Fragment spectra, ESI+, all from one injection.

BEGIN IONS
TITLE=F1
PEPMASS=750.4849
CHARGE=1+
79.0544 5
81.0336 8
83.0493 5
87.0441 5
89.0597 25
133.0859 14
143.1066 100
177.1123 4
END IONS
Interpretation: Ion C34H72NO16+, likely [M+NH4]+ of C34H68O16; structure open. (p = 0.86). Retention time: 281 s.
Assigned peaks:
  m/z 177.1123 C8H17O4+
  m/z 143.1066 C8H15O2+
  m/z 89.0597 C4H9O2+
  m/z 87.0441 C4H7O2+
  m/z 83.0493 C5H7O+
  m/z 81.0336 C5H5O+
  m/z 79.0544 C6H7+
Chance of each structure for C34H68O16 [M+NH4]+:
  CCCCCC(=O)OCCOCCOCCOCCOCCOCCOCCOCCOCCOCCOCCOCCOCCOCCO (in silico) (0.20)
  other (0.80)

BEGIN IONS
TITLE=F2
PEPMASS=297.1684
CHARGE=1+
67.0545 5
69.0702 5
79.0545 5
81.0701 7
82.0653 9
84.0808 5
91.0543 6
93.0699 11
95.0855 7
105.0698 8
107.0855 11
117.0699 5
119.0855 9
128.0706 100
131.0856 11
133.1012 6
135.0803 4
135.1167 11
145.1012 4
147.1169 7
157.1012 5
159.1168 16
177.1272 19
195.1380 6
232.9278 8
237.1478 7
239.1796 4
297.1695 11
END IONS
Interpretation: Best ion formula, uncertain: C16H25O5+. This spectrum alone may not be enough to confirm it. Retention time: 281 s.

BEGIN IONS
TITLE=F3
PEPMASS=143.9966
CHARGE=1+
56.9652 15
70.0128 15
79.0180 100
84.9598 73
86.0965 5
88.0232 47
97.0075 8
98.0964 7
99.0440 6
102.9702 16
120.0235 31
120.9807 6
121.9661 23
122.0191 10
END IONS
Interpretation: Low-mass fragments fit 79.0180 C5H3O+. Retention time: 281 s.

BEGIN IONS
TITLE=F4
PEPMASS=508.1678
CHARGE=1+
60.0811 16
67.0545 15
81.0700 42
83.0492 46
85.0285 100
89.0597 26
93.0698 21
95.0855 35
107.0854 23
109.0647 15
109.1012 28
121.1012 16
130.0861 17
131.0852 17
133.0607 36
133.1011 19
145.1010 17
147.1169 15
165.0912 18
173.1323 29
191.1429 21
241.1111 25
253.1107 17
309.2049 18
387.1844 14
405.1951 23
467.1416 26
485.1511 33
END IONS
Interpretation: Low-mass fragments fit 173.1323 C13H17+, 147.1169 C11H15+, 145.1010 C11H13+, 131.0852 C10H11+, 121.1012 C9H13+, 109.1012 C8H13+, 107.0854 C8H11+, 95.0855 C7H11+, 93.0698 C7H9+, 89.0597 C4H9O2+, 85.0285 C4H5O2+, 83.0492 C5H7O+, 81.0700 C6H9+, 67.0545 C5H7+, 60.0811 C3H10N+. Retention time: 282 s.

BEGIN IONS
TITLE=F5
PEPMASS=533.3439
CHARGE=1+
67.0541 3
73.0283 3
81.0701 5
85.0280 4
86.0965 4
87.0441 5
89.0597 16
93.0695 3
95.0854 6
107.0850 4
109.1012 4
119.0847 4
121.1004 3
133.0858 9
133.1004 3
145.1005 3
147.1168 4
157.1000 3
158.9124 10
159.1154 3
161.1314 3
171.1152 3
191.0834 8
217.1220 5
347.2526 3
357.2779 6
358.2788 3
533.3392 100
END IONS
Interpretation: Low-mass fragments fit 147.1168 C11H15+, 145.1005 C11H13+, 121.1004 C9H13+, 119.0847 C9H11+, 109.1012 C8H13+, 107.0850 C8H11+, 95.0854 C7H11+, 93.0695 C7H9+, 89.0597 C4H9O2+, 87.0441 C4H7O2+, 86.0965 C5H12N+, 85.0280 C4H5O2+, 81.0701 C6H9+, 73.0283 C3H5O2+, 67.0541 C5H7+. Retention time: 282 s.

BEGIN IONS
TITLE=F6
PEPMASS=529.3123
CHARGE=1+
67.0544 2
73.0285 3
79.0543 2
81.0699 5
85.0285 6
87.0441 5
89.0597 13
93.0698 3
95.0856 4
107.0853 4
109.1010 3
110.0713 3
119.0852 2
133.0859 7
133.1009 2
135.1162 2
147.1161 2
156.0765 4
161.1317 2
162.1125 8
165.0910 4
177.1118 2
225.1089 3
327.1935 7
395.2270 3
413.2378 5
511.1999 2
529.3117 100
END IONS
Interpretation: Low-mass fragments fit 161.1317 C12H17+, 156.0765 C6H10N3O2+, 147.1161 C11H15+, 135.1162 C10H15+, 119.0852 C9H11+, 109.1010 C8H13+, 107.0853 C8H11+, 95.0856 C7H11+, 93.0698 C7H9+, 89.0597 C4H9O2+, 87.0441 C4H7O2+, 85.0285 C4H5O2+, 81.0699 C6H9+, 79.0543 C6H7+, 73.0285 C3H5O2+, 67.0544 C5H7+. Retention time: 282 s.

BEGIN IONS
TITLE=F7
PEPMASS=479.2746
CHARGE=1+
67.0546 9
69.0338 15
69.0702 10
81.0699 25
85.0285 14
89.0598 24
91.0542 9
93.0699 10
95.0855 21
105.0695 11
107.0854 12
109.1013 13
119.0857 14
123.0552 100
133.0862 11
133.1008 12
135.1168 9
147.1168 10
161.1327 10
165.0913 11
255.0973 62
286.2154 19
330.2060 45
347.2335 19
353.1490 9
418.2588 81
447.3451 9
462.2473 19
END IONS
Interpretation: Best ion formula, uncertain: C25H39N2O7+. (p = 0.88). Retention time: 282 s.
Assigned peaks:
  m/z 462.2473 C25H36NO7+
  m/z 418.2588 C24H36NO5+
  m/z 347.2335 C20H31N2O3+
  m/z 330.2060 C20H28NO3+
  m/z 286.2154 C19H28NO+
  m/z 255.0973 C11H15N2O5+
  m/z 165.0913 C10H13O2+
  m/z 161.1327 C12H17+
  m/z 147.1168 C11H15+
  m/z 135.1168 C10H15+
  m/z 123.0552 C6H7N2O+
  m/z 119.0857 C9H11+
  m/z 109.1013 C8H13+
  m/z 107.0854 C8H11+
  m/z 105.0695 C8H9+
  m/z 95.0855 C7H11+
  m/z 93.0699 C7H9+
  m/z 91.0542 C7H7+
  m/z 85.0285 C4H5O2+
  m/z 81.0699 C6H9+
  m/z 69.0702 C5H9+
  m/z 69.0338 C4H5O+
  m/z 67.0546 C5H7+

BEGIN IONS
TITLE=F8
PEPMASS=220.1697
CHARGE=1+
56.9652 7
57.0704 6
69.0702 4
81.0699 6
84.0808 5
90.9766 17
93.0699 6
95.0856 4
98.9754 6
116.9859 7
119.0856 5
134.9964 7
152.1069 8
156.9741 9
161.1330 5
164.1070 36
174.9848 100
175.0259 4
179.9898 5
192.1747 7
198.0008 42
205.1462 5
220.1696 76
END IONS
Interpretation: Ion C14H22NO+, likely [M+H]+ of C14H21NO; structure open. Some main peaks are unassigned, so the spectrum may be mixed. Retention time: 283 s.

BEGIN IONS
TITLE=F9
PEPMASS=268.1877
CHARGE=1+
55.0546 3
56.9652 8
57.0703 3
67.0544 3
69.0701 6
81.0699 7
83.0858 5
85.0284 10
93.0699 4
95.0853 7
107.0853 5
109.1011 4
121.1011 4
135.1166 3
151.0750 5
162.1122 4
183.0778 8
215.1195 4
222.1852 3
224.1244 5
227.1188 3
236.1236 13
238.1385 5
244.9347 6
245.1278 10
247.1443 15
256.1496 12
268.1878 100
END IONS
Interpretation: Composition C13H27NNaO3+; not identified further. Another ion of the same compound would help confirm this. Retention time: 284 s.

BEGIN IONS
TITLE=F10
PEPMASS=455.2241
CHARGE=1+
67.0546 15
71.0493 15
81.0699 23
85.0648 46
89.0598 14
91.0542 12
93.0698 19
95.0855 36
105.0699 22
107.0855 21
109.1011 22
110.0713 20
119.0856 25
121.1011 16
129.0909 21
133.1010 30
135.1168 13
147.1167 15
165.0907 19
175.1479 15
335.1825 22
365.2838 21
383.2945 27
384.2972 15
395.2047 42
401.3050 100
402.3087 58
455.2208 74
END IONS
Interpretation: Mass differences fit C2H4O2 to 395.2047. Low-mass fragments fit 147.1167 C11H15+, 135.1168 C10H15+, 121.1011 C9H13+, 119.0856 C9H11+, 109.1011 C8H13+, 107.0855 C8H11+, 105.0699 C8H9+, 95.0855 C7H11+, 93.0698 C7H9+, 91.0542 C7H7+, 89.0598 C4H9O2+, 85.0648 C5H9O+, 81.0699 C6H9+, 71.0493 C4H7O+, 67.0546 C5H7+. Retention time: 285 s.

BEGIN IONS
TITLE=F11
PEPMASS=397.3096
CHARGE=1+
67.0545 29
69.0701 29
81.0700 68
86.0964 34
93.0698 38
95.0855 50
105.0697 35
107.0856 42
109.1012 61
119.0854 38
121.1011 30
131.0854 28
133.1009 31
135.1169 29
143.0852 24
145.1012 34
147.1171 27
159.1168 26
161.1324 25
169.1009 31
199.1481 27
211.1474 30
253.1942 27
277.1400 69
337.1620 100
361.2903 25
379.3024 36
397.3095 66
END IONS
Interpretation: Mass differences fit 2 H2O to 361.2903. Low-mass fragments fit 169.1009 C13H13+, 161.1324 C12H17+, 159.1168 C12H15+, 147.1171 C11H15+, 145.1012 C11H13+, 143.0852 C11H11+, 135.1169 C10H15+, 131.0854 C10H11+, 121.1011 C9H13+, 119.0854 C9H11+, 109.1012 C8H13+, 107.0856 C8H11+, 105.0697 C8H9+, 95.0855 C7H11+, 93.0698 C7H9+, 86.0964 C5H12N+, 81.0700 C6H9+, 69.0701 C5H9+, 67.0545 C5H7+. Retention time: 285 s.

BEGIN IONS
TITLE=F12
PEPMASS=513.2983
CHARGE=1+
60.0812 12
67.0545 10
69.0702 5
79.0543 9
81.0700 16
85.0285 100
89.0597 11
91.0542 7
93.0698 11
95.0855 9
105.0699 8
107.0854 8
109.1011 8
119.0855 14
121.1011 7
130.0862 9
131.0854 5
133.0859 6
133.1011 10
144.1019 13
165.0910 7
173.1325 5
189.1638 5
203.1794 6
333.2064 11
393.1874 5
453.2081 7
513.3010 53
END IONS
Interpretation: Low-mass fragments fit 144.1019 C7H14NO2+, 121.1011 C9H13+, 119.0855 C9H11+, 109.1011 C8H13+, 107.0854 C8H11+, 105.0699 C8H9+, 95.0855 C7H11+, 93.0698 C7H9+, 91.0542 C7H7+, 89.0597 C4H9O2+, 85.0285 C4H5O2+, 81.0700 C6H9+, 79.0543 C6H7+, 69.0702 C5H9+, 67.0545 C5H7+, 60.0812 C3H10N+. Candidate ion formulas, none certain: C26H45N2O6S+ (96% of fragment height). Retention time: 285 s.

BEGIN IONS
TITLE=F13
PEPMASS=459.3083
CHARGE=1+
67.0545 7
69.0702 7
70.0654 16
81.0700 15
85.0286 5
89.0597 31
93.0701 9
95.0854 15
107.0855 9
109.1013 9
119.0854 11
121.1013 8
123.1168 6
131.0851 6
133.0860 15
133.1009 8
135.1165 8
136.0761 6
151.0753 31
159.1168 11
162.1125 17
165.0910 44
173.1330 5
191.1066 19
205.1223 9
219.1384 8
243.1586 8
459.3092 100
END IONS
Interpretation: Low-mass fragments fit 173.1330 C13H17+, 159.1168 C12H15+, 136.0761 C8H10NO+, 135.1165 C10H15+, 131.0851 C10H11+, 123.1168 C9H15+, 121.1013 C9H13+, 119.0854 C9H11+, 109.1013 C8H13+, 107.0855 C8H11+, 95.0854 C7H11+, 93.0701 C7H9+, 89.0597 C4H9O2+, 85.0286 C4H5O2+, 81.0700 C6H9+, 70.0654 C4H8N+, 69.0702 C5H9+, 67.0545 C5H7+. Retention time: 286 s.

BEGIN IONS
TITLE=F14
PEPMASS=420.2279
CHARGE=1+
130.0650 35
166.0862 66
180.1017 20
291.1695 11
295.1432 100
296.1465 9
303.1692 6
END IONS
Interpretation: Best ion formula, uncertain: C25H30N3O3+. (p = 0.61). Retention time: 286 s.
Assigned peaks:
  m/z 303.1692 C17H23N2O3+
  m/z 295.1432 C18H19N2O2+
  m/z 291.1695 C16H23N2O3+
  m/z 180.1017 C10H14NO2+
  m/z 166.0862 C9H12NO2+
  m/z 130.0650 C9H8N+

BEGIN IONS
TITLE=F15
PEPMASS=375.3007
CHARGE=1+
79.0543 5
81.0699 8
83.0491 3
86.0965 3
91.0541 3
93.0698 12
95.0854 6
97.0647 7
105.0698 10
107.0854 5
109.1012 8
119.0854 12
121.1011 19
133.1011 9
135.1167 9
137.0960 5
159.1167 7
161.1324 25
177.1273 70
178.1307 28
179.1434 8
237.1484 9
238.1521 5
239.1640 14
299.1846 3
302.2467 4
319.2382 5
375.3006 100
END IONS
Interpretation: Low-mass fragments fit 161.1324 C12H17+, 159.1167 C12H15+, 135.1167 C10H15+, 121.1011 C9H13+, 119.0854 C9H11+, 109.1012 C8H13+, 107.0854 C8H11+, 105.0698 C8H9+, 95.0854 C7H11+, 93.0698 C7H9+, 81.0699 C6H9+, 79.0543 C6H7+. Retention time: 287 s.

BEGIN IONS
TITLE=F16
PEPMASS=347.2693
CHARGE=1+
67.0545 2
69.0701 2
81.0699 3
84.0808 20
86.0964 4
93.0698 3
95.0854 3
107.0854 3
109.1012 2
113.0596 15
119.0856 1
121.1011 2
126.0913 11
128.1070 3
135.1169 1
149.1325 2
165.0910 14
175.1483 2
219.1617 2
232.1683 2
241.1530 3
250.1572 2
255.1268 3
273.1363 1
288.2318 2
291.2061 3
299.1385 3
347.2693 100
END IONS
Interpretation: Mass differences fit C4H8 to 291.2061. Low-mass fragments fit 149.1325 C11H17+, 135.1169 C10H15+, 121.1011 C9H13+, 119.0856 C9H11+, 109.1012 C8H13+, 107.0854 C8H11+, 95.0854 C7H11+, 93.0698 C7H9+, 86.0964 C5H12N+, 84.0808 C5H10N+, 81.0699 C6H9+, 69.0701 C5H9+, 67.0545 C5H7+. Candidate ion formulas, none certain: C21H35N2O2+ (84% of fragment height). Retention time: 287 s.

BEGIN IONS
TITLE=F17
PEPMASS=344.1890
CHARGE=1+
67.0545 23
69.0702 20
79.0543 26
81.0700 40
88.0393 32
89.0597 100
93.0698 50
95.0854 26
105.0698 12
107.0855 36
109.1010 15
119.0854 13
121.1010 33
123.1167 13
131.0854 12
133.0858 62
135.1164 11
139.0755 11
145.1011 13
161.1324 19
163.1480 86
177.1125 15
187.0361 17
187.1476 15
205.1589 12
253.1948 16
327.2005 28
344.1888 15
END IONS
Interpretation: Best ion formula, uncertain: C17H30NO4S+. (p = 0.63). Retention time: 288 s.
Assigned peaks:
  m/z 344.1888 C17H30NO4S+ (precursor)
  m/z 205.1589 C14H21O+
  m/z 187.1476 C14H19+
  m/z 163.1480 C12H19+
  m/z 161.1324 C12H17+
  m/z 145.1011 C11H13+
  m/z 139.0755 C8H11O2+
  m/z 135.1164 C10H15+
  m/z 131.0854 C10H11+
  m/z 123.1167 C9H15+
  m/z 121.1010 C9H13+
  m/z 119.0854 C9H11+
  m/z 109.1010 C8H13+
  m/z 107.0855 C8H11+
  m/z 105.0698 C8H9+
  m/z 95.0854 C7H11+
  m/z 93.0698 C7H9+
  m/z 88.0393 C3H6NO2+
  m/z 81.0700 C6H9+
  m/z 79.0543 C6H7+
  m/z 69.0702 C5H9+
  m/z 67.0545 C5H7+

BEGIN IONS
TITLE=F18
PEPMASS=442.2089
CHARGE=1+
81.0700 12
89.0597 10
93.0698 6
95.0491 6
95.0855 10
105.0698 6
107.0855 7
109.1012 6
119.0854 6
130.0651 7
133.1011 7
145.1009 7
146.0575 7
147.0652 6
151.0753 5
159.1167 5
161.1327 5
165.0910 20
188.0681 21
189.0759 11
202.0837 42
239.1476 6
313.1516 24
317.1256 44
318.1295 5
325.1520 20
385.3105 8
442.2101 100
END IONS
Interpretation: Best ion formula, uncertain: C25H29N3NaO3+. (p = 0.74). Retention time: 288 s.
Assigned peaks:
  m/z 442.2101 C25H29N3NaO3+ (precursor)
  m/z 325.1520 C17H22N2NaO3+
  m/z 317.1256 C18H18N2NaO2+
  m/z 313.1516 C16H22N2NaO3+
  m/z 202.0837 C10H13NNaO2+
  m/z 189.0759 C9H12NNaO2+•
  m/z 188.0681 C9H11NNaO2+
  m/z 165.0910 C10H13O2+
  m/z 161.1327 C12H17+
  m/z 159.1167 C12H15+
  m/z 151.0753 C9H11O2+
  m/z 146.0575 C7H9NNaO+
  m/z 145.1009 C11H13+
  m/z 130.0651 C9H8N+
  m/z 119.0854 C9H11+
  m/z 109.1012 C8H13+
  m/z 107.0855 C8H11+
  m/z 105.0698 C8H9+
  m/z 95.0855 C7H11+
  m/z 95.0491 C6H7O+
  m/z 93.0698 C7H9+
  m/z 81.0700 C6H9+

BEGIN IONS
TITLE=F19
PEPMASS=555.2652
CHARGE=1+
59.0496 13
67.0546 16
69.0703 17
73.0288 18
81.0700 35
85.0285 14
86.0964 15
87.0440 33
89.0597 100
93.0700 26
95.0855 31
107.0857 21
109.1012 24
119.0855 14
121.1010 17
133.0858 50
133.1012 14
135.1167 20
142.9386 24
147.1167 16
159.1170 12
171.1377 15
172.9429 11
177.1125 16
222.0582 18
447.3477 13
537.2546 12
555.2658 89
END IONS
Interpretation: Mass differences fit H2O to 537.2546. Low-mass fragments fit 159.1170 C12H15+, 147.1167 C11H15+, 135.1167 C10H15+, 121.1010 C9H13+, 119.0855 C9H11+, 109.1012 C8H13+, 107.0857 C8H11+, 95.0855 C7H11+, 93.0700 C7H9+, 89.0597 C4H9O2+, 87.0440 C4H7O2+, 86.0964 C5H12N+, 85.0285 C4H5O2+, 81.0700 C6H9+, 73.0288 C3H5O2+, 69.0703 C5H9+, 67.0546 C5H7+, 59.0496 C3H7O+. Candidate ion formulas, none certain: C25H39N4O10+ (95% of fragment height). Retention time: 288 s.

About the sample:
Species: Homo sapiens
Instrument: Q Exactive
Study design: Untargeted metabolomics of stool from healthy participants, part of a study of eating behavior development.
Material: stool
Clinical group: healthy
Extract: ethanol-water (9:1)
Method: C18 RP-UHPLC, Q Exactive, positive mode
Title: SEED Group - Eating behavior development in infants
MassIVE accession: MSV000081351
